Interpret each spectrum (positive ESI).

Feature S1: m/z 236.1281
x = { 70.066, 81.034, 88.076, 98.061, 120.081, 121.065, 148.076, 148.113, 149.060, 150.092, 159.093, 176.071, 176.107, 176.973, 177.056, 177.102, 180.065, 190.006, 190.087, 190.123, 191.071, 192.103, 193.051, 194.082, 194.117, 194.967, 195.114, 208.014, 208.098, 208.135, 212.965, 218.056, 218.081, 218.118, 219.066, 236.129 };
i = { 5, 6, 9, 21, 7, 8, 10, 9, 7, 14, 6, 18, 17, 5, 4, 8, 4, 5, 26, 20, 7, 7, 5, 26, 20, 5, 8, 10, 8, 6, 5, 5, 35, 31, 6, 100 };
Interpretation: Ion C13H18NO3+, likely [M+H]+ of C13H17NO3; structure open. Confidence 0.71. Retention time: 610 s.
Peak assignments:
  m/z 70.066 C4H8N+
  m/z 81.034 C5H5O+
  m/z 88.076 C4H10NO+
  m/z 98.061 C5H8NO+
  m/z 120.081 C8H10N+
  m/z 121.065 C8H9O+
  m/z 148.076 C9H10NO+ loss of C4H8O2
  m/z 148.113 C10H14N+ loss of C3H4O3
  m/z 149.060 C9H9O2+ loss of C4H9NO
  m/z 150.092 C9H12NO+ loss of C4H6O2
  m/z 176.071 C10H10NO2+ loss of C3H8O
  m/z 176.107 C11H14NO+ loss of C2H4O2
  m/z 177.056 C10H9O3+ loss of C3H9N
  m/z 190.087 C11H12NO2+ loss of C2H6O
  m/z 190.123 C12H16NO+ loss of CH2O2
  m/z 191.071 C11H11O3+ loss of C2H7N
  m/z 192.103 C11H14NO2+ loss of C2H4O
  m/z 194.082 C10H12NO3+ loss of C3H6
  m/z 208.098 C11H14NO3+ loss of C2H4
  m/z 208.135 C12H18NO2+ loss of CO
  m/z 218.118 C13H16NO2+ loss of H2O
  m/z 236.129 C13H18NO3+ precursor

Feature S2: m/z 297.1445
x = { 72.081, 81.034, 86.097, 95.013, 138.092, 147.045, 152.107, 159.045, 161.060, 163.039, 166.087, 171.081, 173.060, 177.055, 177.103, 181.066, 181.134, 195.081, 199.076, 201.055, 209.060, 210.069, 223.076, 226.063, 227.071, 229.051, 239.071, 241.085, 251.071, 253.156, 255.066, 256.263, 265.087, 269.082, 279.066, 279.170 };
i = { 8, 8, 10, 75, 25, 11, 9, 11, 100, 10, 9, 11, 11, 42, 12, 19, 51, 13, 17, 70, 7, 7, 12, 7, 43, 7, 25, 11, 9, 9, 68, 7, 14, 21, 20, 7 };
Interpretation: Formula candidates: C14H21N2O5+, score 0.80. The first would be C14H20N2O5 as [M+H]+. Assuming C14H21N2O5+: fragment formulas: 253.156 C13H21N2O3+, 201.055 C12H9O3+, 199.076 C13H11O2+, 181.134 C10H17N2O+, 181.066 C13H9O+, 177.103 C10H13N2O+, 177.055 C10H9O3+, 173.060 C11H9O2+, 171.081 C12H11O+, 166.087 C9H12NO2+, 163.039 C9H7O3+, 161.060 C10H9O2+, 159.045 C10H7O2+, 152.107 C9H14NO+, 147.045 C9H7O2+, 138.092 C8H12NO+, 95.013 C5H3O2+, 86.097 C5H12N+, 81.034 C5H5O+, 72.081 C4H10N+. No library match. Retention time: 610 s.

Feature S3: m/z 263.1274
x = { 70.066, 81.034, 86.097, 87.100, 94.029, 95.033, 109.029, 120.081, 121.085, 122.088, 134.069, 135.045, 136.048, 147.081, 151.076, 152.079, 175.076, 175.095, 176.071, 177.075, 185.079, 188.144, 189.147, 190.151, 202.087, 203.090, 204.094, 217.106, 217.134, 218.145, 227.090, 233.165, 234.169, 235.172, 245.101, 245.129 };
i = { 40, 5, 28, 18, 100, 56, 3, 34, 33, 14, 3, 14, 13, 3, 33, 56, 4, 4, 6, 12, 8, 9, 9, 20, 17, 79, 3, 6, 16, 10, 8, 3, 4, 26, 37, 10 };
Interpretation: Fragments with one fitting formula: 120.081 C8H10N+, 86.097 C5H12N+, 70.066 C4H8N+. Often a marker: 120.081 (phenylalanine immonium), 86.097 (leucine or isoleucine immonium), 70.066 (proline immonium); isomers are possible. Formula: undetermined. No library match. Retention time: 610 s.

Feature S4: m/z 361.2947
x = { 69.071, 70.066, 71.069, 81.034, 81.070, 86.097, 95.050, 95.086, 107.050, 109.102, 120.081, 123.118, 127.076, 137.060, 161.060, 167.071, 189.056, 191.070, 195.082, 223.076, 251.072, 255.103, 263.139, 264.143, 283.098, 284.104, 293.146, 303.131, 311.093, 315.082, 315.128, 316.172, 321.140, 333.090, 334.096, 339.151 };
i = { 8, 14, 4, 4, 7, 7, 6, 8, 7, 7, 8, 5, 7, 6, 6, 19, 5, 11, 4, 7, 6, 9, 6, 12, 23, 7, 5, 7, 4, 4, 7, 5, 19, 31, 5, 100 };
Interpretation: Fragments with one fitting formula: 127.076 C7H11O2+, 123.118 C9H15+, 120.081 C8H10N+, 109.102 C8H13+, 107.050 C7H7O+, 95.086 C7H11+, 95.050 C6H7O+, 86.097 C5H12N+, 81.070 C6H9+, 70.066 C4H8N+, 69.071 C5H9+. Formula: undetermined. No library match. Retention time: 610 s.

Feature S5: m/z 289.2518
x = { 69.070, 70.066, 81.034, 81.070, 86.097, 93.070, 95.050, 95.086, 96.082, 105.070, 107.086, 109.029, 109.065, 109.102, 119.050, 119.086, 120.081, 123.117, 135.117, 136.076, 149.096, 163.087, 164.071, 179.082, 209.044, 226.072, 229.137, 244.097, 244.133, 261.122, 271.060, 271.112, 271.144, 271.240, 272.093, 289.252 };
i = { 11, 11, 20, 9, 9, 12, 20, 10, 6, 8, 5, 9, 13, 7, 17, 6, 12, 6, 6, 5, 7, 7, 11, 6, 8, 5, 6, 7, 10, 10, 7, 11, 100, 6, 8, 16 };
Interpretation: Fragments with one fitting formula: 135.117 C10H15+, 119.086 C9H11+, 109.102 C8H13+, 109.065 C7H9O+, 107.086 C8H11+, 105.070 C8H9+, 95.086 C7H11+, 95.050 C6H7O+, 93.070 C7H9+, 86.097 C5H12N+, 81.070 C6H9+, 81.034 C5H5O+, 70.066 C4H8N+, 69.070 C5H9+. Formula: undetermined. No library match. Retention time: 610 s.

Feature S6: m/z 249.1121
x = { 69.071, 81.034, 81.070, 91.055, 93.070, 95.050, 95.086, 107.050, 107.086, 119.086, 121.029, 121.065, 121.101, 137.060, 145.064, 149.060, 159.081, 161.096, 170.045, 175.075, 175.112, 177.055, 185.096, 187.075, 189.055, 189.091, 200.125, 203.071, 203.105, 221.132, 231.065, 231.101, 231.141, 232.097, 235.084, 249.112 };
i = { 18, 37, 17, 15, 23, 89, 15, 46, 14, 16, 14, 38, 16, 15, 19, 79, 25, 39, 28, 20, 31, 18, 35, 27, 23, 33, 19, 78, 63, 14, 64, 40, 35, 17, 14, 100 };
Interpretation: Neutral losses: C2H6O to 203.071, C2H4O2 to 189.091, CH2O2 + H2O to 185.096, C2H2O3 to 175.112. Fragments with one fitting formula: 121.101 C9H13+, 121.065 C8H9O+, 119.086 C9H11+, 107.086 C8H11+, 107.050 C7H7O+, 95.086 C7H11+, 95.050 C6H7O+, 93.070 C7H9+, 91.055 C7H7+, 81.070 C6H9+, 81.034 C5H5O+, 69.071 C5H9+. Often a marker: 91.055 (benzyl or tropylium); isomers are possible. Formula: undetermined. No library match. Retention time: 610 s.

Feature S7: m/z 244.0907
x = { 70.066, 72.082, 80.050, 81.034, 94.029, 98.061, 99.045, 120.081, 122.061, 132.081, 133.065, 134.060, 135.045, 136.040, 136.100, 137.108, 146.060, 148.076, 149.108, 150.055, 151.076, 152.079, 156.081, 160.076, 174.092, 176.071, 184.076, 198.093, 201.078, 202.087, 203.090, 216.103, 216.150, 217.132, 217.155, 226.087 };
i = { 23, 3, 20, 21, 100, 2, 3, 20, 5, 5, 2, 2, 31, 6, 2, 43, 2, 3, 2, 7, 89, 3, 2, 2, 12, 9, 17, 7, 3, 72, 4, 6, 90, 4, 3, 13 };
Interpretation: Fragments with one fitting formula: 132.081 C9H10N+, 80.050 C5H6N+. Formula: undetermined. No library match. Retention time: 610 s.

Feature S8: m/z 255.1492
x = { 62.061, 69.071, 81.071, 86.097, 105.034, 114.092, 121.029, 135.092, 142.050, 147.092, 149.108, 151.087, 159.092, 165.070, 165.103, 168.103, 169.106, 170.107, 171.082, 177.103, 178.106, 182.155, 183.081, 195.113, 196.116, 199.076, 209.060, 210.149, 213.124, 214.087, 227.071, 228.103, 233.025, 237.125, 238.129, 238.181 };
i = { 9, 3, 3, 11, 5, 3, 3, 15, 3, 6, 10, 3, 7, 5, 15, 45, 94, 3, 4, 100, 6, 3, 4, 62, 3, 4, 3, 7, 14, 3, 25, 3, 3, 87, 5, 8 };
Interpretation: Neutral losses: C6H6 to 177.103. Fragments with one fitting formula: 165.103 C9H13N2O+, 159.092 C10H11N2+, 149.108 C9H13N2+, 147.092 C9H11N2+, 135.092 C8H11N2+, 86.097 C5H12N+, 62.061 C2H8NO+. Formula: undetermined. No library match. Retention time: 611 s.

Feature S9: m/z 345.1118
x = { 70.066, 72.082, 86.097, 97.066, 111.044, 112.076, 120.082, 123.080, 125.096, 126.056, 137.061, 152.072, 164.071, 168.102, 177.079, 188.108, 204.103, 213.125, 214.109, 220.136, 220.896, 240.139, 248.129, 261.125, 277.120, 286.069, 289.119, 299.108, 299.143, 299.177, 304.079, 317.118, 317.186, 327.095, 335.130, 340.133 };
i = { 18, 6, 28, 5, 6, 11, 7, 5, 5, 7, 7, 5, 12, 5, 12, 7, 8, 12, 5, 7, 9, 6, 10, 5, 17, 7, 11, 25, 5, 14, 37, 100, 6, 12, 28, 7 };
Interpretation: Neutral losses: CO to 317.118, CH2O2 to 299.108. Fragments with one fitting formula: 137.061 C8H9O2+, 126.056 C6H8NO2+, 120.082 C8H10N+, 112.076 C6H10NO+, 111.044 C6H7O2+, 97.066 C6H9O+, 86.097 C5H12N+, 70.066 C4H8N+. Often a marker: 86.097 (leucine or isoleucine immonium), 70.066 (proline immonium); isomers are possible. Formula: undetermined. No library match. Retention time: 611 s.

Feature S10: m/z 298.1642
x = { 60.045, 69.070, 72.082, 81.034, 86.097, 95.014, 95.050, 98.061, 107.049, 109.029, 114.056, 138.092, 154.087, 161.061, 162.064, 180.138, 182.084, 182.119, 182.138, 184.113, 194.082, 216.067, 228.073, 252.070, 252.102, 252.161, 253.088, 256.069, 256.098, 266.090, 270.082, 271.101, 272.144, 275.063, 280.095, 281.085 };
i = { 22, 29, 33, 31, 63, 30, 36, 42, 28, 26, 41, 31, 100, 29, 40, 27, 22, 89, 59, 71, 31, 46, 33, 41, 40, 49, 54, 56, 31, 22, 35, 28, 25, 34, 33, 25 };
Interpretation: Tentative composition C15H24NO5+. Confidence 0.89. Retention time: 611 s.
Peak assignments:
  m/z 60.045 C2H6NO+
  m/z 69.070 C5H9+
  m/z 72.082 C4H10N+
  m/z 81.034 C5H5O+
  m/z 86.097 C5H12N+
  m/z 95.014 C5H3O2+
  m/z 95.050 C6H7O+
  m/z 98.061 C5H8NO+
  m/z 107.049 C7H7O+
  m/z 109.029 C6H5O2+
  m/z 114.056 C5H8NO2+
  m/z 138.092 C8H12NO+
  m/z 154.087 C8H12NO2+
  m/z 161.061 C10H9O2+
  m/z 180.138 C11H18NO+
  m/z 182.119 C10H16NO2+
  m/z 184.113 C13H14N+
  m/z 194.082 C10H12NO3+
  m/z 252.161 C14H22NO3+ loss of CH2O2

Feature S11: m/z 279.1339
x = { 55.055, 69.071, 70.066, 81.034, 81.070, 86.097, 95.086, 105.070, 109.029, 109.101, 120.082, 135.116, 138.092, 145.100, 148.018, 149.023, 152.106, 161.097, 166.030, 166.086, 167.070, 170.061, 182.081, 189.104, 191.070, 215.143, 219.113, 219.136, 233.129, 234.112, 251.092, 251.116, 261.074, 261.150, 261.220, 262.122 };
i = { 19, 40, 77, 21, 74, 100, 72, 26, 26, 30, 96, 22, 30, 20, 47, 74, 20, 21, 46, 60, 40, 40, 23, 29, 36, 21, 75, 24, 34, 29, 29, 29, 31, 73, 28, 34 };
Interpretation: Tentative composition C14H19N2O4+. This scan alone may not settle the call. Confidence 0.79. Retention time: 611 s.
Peak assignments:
  m/z 55.055 C4H7+
  m/z 69.071 C5H9+
  m/z 70.066 C4H8N+
  m/z 81.034 C5H5O+
  m/z 81.070 C6H9+
  m/z 86.097 C5H12N+
  m/z 95.086 C7H11+
  m/z 105.070 C8H9+
  m/z 109.029 C6H5O2+
  m/z 109.101 C8H13+
  m/z 120.082 C8H10N+
  m/z 138.092 C8H12NO+
  m/z 149.023 C8H5O3+
  m/z 161.097 C11H13O+
  m/z 166.086 C9H12NO2+
  m/z 167.070 C9H11O3+
  m/z 170.061 C11H8NO+
  m/z 182.081 C9H12NO3+ loss of C5H7NO
  m/z 189.104 C11H13N2O+ loss of C3H6O3
  m/z 191.070 C11H11O3+ loss of C3H8N2O
  m/z 219.113 C12H15N2O2+ loss of C2H4O2
  m/z 233.129 C13H17N2O2+ loss of CH2O2
  m/z 251.116 C13H17NO4+•

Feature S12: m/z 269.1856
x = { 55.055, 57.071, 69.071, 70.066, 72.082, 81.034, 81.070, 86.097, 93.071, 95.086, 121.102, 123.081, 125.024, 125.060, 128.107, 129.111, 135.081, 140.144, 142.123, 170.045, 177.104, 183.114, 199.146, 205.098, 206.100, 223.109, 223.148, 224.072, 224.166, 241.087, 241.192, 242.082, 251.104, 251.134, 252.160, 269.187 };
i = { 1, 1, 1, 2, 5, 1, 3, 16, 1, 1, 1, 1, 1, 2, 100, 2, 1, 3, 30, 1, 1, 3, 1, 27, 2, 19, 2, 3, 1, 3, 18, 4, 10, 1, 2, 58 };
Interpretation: Tentative composition C14H25N2O3+. Confidence 0.84. Retention time: 611 s.
Peak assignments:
  m/z 72.082 C4H10N+
  m/z 86.097 C5H12N+
  m/z 128.107 C7H14NO+
  m/z 142.123 C8H16NO+
  m/z 241.192 C13H25N2O2+ loss of CO
  m/z 269.187 C14H25N2O3+ precursor

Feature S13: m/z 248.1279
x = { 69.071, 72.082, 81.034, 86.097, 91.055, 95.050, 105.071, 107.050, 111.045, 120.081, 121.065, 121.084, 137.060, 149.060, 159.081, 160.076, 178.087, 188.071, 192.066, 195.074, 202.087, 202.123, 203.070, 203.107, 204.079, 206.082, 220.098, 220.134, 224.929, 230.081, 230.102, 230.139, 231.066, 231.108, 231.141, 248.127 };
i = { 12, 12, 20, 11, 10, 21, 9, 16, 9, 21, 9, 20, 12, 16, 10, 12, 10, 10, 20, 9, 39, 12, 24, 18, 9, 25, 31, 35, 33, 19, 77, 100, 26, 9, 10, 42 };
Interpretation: Tentative composition C14H18NO3+. Confidence 0.84. Retention time: 611 s.
Peak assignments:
  m/z 69.071 C5H9+
  m/z 72.082 C4H10N+
  m/z 81.034 C5H5O+
  m/z 86.097 C5H12N+
  m/z 91.055 C7H7+
  m/z 95.050 C6H7O+
  m/z 105.071 C8H9+
  m/z 107.050 C7H7O+
  m/z 111.045 C6H7O2+
  m/z 120.081 C8H10N+
  m/z 121.065 C8H9O+
  m/z 137.060 C8H9O2+
  m/z 149.060 C9H9O2+ loss of C5H9NO
  m/z 159.081 C11H11O+ loss of C3H7NO2
  m/z 160.076 C10H10NO+ loss of C4H8O2
  m/z 178.087 C10H12NO2+ loss of C4H6O
  m/z 188.071 C11H10NO2+ loss of C3H8O
  m/z 192.066 C10H10NO3+ loss of C4H8
  m/z 202.087 C12H12NO2+ loss of C2H6O
  m/z 202.123 C13H16NO+ loss of CH2O2
  m/z 203.107 C13H15O2+ loss of CH3NO
  m/z 206.082 C11H12NO3+ loss of C3H6
  m/z 220.098 C12H14NO3+ loss of C2H4
  m/z 220.134 C13H18NO2+ loss of CO
  m/z 248.127 C14H18NO3+ precursor

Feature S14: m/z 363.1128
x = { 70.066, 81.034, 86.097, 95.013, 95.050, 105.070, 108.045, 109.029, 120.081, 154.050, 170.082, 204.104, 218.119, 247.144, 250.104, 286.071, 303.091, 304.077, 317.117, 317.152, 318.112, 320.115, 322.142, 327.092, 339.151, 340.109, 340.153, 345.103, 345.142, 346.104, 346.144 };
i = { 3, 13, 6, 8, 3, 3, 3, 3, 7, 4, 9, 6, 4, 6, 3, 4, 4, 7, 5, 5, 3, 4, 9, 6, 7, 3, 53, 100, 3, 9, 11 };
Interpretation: Neutral losses: H2O to 345.103. Fragments with one fitting formula: 170.082 C8H12NO3+, 120.081 C8H10N+, 95.013 C5H3O2+, 86.097 C5H12N+, 81.034 C5H5O+. Formula: undetermined. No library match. Retention time: 611 s.

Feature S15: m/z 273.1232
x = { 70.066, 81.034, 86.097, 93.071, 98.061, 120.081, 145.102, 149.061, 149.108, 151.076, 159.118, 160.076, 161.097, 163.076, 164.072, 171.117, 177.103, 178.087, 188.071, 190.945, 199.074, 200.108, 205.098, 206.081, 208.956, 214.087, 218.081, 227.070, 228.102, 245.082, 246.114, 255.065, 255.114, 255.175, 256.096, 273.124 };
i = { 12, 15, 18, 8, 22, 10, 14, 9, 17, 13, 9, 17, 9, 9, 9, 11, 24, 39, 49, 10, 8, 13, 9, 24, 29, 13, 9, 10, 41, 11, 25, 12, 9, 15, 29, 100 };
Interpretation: Tentative composition C15H17N2O3+. Confidence 0.84. Retention time: 611 s.
Peak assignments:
  m/z 70.066 C4H8N+
  m/z 81.034 C5H5O+
  m/z 86.097 C5H12N+
  m/z 93.071 C7H9+
  m/z 98.061 C5H8NO+
  m/z 120.081 C8H10N+
  m/z 145.102 C11H13+
  m/z 149.061 C9H9O2+
  m/z 149.108 C9H13N2+
  m/z 151.076 C9H11O2+
  m/z 159.118 C12H15+
  m/z 160.076 C10H10NO+
  m/z 161.097 C11H13O+
  m/z 163.076 C10H11O2+
  m/z 164.072 C9H10NO2+
  m/z 171.117 C13H15+
  m/z 177.103 C10H13N2O+ loss of C5H4O2
  m/z 178.087 C10H12NO2+ loss of C5H5NO
  m/z 188.071 C11H10NO2+ loss of C4H7NO
  m/z 200.108 C13H14NO+ loss of C2H3NO2
  m/z 205.098 C11H13N2O2+ loss of C4H4O
  m/z 214.087 C13H12NO2+ loss of C2H5NO
  m/z 218.081 C12H12NO3+ loss of C3H5N
  m/z 228.102 C14H14NO2+ loss of CH3NO
  m/z 246.114 C14H16NO3+ loss of HCN
  m/z 255.114 C15H15N2O2+ loss of H2O
  m/z 273.124 C15H17N2O3+ precursor

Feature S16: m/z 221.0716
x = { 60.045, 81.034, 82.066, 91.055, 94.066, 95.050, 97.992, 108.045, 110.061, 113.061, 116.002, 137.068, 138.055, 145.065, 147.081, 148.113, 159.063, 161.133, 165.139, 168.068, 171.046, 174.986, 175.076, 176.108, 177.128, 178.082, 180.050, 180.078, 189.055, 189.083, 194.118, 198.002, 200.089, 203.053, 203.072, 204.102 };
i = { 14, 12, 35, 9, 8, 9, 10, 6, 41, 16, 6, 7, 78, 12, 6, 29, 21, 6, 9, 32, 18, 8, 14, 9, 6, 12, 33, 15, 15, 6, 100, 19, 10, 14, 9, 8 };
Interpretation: Fragments with one fitting formula: 113.061 C6H9O2+, 95.050 C6H7O+, 91.055 C7H7+, 82.066 C5H8N+, 81.034 C5H5O+, 60.045 C2H6NO+. Formula: undetermined. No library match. Retention time: 612 s.

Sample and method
Source given for the study: cereal vinegar sediment (food)
Acquired on: Q Exactive HF-X
Preparation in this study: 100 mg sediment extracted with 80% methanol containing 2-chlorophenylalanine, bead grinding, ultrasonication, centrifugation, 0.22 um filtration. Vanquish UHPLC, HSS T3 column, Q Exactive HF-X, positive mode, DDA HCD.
Study design: Untargeted LC-MS/MS profiling of the metabolite composition of cereal vinegar sediment, a precipitate from traditional grain vinegar. Runs are replicate extracts of the same sediment in positive mode; the hepatoprotective mouse study is not part of these runs.
Material: cereal vinegar sediment
Method: positive mode, HSS T3, Q Exactive HF-X
Extract: 80% methanol
Project: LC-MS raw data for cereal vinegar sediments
Tags: cereal vinegar sediment, LC-MS
